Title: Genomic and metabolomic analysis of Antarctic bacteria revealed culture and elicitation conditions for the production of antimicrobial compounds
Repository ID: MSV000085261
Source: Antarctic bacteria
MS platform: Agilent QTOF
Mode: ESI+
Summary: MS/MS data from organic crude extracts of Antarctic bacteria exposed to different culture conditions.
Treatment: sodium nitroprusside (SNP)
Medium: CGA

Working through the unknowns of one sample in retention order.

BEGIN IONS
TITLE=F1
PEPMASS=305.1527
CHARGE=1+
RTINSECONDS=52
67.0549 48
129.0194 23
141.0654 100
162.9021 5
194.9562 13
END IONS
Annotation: Low-mass fragments fit 67.0549 C5H7+. Tentative formulas, best first: C13H25N2O4S+ (score 0.13, explains 79%). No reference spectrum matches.

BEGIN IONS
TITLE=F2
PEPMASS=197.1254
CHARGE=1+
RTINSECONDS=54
55.0167 10 C3H3O+
56.0504 22 C3H6N+
60.0781 7
68.0482 18 C4H6N+
69.0688 25 C5H9+
70.0651 48 C4H8N+
80.0530 14
81.0455 6 C4H5N2+
84.0437 74 C4H6NO+
85.0385 14 C3H5N2O+
86.0622 9
86.0962 18 C5H12N+
96.0824 11
97.0641 12 C6H9O+
101.0677 15
112.0776 7
113.0376 16
113.1067 100 C6H13N2+ loss of C4H4O2
114.0920 17 C6H12NO+ loss of C4H5NO
114.1076 13
141.1005 59 C7H13N2O+ loss of C3H4O
142.1089 11
152.1024 14
154.0713 7
169.1332 42 C9H17N2O+ loss of CO
170.1340 13
184.0235 9
197.1282 63 C10H17N2O2+ precursor
END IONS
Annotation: Likely formula C10H16N2O2 ([M+H]+, ion C10H17N2O2+).
Structure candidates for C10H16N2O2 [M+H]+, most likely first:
  26% Fasoracetam, O=C1CCC(C(=O)N2CCCCC2)N1
  4% CC(C)CC1C(=O)NC2CCC(=O)N21
  70% other

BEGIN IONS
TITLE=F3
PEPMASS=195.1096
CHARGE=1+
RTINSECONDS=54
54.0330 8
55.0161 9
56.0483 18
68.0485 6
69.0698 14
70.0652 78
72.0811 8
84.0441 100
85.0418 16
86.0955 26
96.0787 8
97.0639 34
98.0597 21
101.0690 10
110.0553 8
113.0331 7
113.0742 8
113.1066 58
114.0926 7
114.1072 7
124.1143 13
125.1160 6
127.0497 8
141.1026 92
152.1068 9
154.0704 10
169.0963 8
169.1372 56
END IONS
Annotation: Low-mass fragments fit 114.0926 C6H12NO+, 113.1066 C6H13N2+, 113.0331 C4H5N2O2+, 101.0690 C4H9N2O+, 86.0955 C5H12N+, 72.0811 C4H10N+, 70.0652 C4H8N+, 69.0698 C5H9+, 56.0483 C3H6N+, 55.0161 C3H3O+, 54.0330 C3H4N+. No confident formula. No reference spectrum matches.

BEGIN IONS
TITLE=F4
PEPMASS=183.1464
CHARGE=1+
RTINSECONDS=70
55.0538 4 C4H7+
67.9758 2
69.0691 6 C5H9+
70.0638 100 C4H8N+
71.0669 3
72.0789 8 C4H10N+
81.0655 3
84.0417 3
86.0977 9 C5H12N+ loss of C5H7NO
110.0339 2
110.0590 3
110.0956 3
125.0575 7
129.0430 3
138.1260 54 C9H16N+ loss of CH3NO
139.1278 4
141.0641 2
153.0162 4
154.0602 3
155.0308 3
155.1524 12 C9H19N2+ loss of CO
168.0372 2
183.1494 2 C10H19N2O+ precursor
END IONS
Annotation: Likely formula C10H18N2O ([M+H]+, ion C10H19N2O+). Class: Carboxylic acids and derivatives.

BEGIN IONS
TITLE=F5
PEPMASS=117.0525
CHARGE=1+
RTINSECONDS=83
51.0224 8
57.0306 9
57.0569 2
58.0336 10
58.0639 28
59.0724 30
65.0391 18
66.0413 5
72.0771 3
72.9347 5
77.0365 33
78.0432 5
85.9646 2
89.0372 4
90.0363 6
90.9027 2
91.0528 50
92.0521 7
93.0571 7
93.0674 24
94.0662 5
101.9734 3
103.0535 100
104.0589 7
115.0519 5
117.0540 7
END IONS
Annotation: No confident formula. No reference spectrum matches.

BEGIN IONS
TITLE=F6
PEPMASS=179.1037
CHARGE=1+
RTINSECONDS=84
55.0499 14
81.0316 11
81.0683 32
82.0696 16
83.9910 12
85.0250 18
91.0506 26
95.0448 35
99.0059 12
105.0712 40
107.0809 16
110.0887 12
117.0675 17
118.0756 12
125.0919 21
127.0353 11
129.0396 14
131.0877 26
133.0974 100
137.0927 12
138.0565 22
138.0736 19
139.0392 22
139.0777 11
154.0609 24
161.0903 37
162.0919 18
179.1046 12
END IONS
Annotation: Precursor loses C2H2O to 137.0927, CH2O2 to 133.0974. No confident formula. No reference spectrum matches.

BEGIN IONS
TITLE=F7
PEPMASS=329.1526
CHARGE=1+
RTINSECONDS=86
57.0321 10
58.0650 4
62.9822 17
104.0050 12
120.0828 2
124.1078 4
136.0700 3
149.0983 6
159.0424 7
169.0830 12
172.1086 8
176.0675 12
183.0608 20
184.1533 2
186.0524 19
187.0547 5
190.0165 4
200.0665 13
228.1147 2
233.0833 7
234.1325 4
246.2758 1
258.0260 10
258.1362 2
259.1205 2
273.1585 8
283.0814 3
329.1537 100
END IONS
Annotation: Low-mass fragments fit 58.0650 C3H8N+, 57.0321 C3H5O+. No confident formula. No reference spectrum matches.

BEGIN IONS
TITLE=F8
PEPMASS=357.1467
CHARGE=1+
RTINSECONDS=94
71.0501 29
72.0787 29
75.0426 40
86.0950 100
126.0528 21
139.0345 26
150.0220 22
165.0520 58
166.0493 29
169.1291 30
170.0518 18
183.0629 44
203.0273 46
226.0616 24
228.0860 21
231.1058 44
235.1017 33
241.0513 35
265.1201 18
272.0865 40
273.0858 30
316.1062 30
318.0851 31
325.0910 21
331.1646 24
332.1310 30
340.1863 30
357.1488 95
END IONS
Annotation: Low-mass fragments fit 86.0950 C5H12N+, 75.0426 C3H7O2+, 71.0501 C4H7O+. No confident formula. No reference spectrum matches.

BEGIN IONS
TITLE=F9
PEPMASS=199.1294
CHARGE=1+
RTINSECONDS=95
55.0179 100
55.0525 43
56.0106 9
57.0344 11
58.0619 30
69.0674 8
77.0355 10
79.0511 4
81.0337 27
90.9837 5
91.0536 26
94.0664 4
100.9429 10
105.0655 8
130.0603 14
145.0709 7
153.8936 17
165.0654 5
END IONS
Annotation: Low-mass fragments fit 55.0525 C4H7+. No confident formula. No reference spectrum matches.

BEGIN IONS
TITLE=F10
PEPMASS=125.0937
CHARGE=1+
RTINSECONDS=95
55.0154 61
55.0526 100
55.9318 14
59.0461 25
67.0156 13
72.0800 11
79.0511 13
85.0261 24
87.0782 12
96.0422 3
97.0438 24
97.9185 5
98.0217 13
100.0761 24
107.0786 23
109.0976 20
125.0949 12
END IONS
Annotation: Precursor loses C2H6O to 79.0511. Low-mass fragments fit 55.0526 C4H7+. No confident formula. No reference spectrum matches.

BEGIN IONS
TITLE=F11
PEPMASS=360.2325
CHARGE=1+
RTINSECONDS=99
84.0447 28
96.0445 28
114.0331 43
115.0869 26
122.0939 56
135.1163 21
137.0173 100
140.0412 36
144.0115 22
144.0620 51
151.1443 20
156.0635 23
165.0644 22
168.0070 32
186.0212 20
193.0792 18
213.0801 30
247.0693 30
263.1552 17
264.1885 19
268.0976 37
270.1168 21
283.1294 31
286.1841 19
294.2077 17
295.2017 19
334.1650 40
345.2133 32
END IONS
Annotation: Low-mass fragments fit 115.0869 C5H11N2O+, 84.0447 C4H6NO+. No confident formula. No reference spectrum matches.

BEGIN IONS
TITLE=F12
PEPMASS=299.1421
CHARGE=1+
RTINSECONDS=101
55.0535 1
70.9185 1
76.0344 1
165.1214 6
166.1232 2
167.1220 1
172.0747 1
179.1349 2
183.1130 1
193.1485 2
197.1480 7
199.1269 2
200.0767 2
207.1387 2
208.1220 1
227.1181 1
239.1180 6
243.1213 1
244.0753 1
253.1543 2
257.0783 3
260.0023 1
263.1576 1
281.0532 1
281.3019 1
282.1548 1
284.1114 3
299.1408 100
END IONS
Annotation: Low-mass fragments fit 165.1214 C6H17N2O3+, 55.0535 C4H7+. No confident formula. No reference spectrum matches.

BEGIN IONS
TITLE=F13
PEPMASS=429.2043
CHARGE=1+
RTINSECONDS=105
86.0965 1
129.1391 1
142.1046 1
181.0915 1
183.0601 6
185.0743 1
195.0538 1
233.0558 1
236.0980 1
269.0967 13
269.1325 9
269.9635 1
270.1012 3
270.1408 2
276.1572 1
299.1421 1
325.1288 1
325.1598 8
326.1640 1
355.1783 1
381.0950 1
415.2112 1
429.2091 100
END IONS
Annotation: Low-mass fragments fit 129.1391 C7H17N2+, 86.0965 C5H12N+. Tentative formulas, best first: C19H30N6NaO2S+ (score 0.12, explains 91%). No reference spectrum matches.

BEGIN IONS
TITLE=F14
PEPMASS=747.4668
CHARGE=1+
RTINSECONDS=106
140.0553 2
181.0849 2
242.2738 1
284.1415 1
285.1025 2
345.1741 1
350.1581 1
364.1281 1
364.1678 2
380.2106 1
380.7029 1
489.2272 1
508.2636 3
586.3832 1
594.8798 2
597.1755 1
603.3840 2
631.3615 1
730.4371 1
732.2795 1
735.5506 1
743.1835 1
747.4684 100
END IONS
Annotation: Precursor loses NH3 to 730.4371. Tentative formulas, best first: C43H63N4O7+ (score 0.09, explains 74%). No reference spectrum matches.

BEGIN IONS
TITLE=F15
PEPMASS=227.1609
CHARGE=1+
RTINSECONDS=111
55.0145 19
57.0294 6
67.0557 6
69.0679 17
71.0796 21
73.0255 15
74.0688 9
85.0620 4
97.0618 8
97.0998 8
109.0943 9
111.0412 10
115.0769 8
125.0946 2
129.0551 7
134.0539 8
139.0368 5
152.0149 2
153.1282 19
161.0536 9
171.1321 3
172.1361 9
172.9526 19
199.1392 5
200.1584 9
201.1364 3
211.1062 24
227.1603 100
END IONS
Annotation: Low-mass fragments fit 97.0998 C7H13+. No confident formula. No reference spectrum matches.

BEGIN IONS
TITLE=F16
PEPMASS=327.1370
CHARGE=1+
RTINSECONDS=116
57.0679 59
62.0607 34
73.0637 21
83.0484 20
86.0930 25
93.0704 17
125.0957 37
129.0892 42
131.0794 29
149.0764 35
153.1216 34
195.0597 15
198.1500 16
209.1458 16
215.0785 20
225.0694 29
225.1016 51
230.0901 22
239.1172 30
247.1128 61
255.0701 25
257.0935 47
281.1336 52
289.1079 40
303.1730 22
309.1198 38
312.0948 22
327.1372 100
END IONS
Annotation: Precursor loses CH2O2 to 281.1336. Low-mass fragments fit 93.0704 C7H9+, 62.0607 C2H8NO+. No confident formula. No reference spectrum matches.

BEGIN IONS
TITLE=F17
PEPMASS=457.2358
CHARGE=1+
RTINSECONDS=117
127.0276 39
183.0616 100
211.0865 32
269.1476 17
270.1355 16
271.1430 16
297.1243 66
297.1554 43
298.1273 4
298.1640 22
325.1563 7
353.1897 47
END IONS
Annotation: Tentative formulas, best first: C22H37N2O6S+ (score 0.10, explains 100%). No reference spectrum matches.

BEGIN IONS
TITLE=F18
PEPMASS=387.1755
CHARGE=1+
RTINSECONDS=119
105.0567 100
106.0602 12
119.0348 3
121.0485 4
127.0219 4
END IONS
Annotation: Best ion formula, uncertain: C22H27O6+. This scan alone may not settle the call. Much of the strong signal is not assigned to this ion.

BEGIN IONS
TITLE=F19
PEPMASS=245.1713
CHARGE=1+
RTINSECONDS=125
55.0186 6 C3H3O+
55.0535 26 C4H7+
56.0561 7
57.0321 51 C3H5O+
57.0692 24 C4H9+
61.0280 6 C2H5O2+
67.0512 10
69.0684 100 C5H9+
70.0720 7
79.0517 18
81.0668 6
83.0490 9 C5H7O+
83.0847 24 C6H11+
84.0867 5
93.0693 31 C7H9+
95.0862 11 C7H11+
97.0634 19 C6H9O+
107.0838 28 C8H11+
108.0856 8
109.0981 6
111.1222 9
117.0510 10
135.1168 37 C10H15+
136.1160 18
153.1311 11
154.1265 9
163.1081 4
183.0453 4
END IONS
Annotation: Best ion formula, uncertain: C13H25O4+.
